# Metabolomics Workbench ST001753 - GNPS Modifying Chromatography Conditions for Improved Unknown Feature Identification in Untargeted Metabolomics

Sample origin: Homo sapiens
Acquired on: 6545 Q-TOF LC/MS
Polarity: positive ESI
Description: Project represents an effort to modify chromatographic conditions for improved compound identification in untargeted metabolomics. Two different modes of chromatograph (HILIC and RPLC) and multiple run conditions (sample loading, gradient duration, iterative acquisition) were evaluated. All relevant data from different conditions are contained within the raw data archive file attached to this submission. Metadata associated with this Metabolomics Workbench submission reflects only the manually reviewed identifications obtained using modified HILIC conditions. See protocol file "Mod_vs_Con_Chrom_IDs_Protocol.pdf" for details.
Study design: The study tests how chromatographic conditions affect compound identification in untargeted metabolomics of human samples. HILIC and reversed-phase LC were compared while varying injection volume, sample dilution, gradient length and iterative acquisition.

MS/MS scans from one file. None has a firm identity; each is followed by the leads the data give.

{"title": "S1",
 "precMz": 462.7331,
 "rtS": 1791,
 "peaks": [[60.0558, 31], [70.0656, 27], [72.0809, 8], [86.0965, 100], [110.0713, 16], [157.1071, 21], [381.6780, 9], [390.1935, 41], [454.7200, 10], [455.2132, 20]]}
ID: Low-mass fragments fit 110.0713 C5H8N3+, 86.0965 C5H12N+, 72.0809 C4H10N+. Often a marker: 110.0713 (histidine immonium), 86.0965 (leucine or isoleucine immonium); isomers are possible. No confident formula. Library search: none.

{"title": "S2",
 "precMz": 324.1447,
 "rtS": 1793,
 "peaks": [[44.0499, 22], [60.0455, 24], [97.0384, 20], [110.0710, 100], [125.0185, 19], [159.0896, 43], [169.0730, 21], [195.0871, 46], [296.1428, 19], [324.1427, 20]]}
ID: Low-mass fragments fit 110.0710 C5H8N3+. Often a marker: 110.0710 (histidine immonium); isomers are possible. No confident formula. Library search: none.

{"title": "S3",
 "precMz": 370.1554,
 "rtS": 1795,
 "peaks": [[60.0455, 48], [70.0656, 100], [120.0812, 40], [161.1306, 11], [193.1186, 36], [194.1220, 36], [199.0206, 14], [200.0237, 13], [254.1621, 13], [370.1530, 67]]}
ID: Losses from the precursor: C6H8O6 to 194.1220. No confident formula. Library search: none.
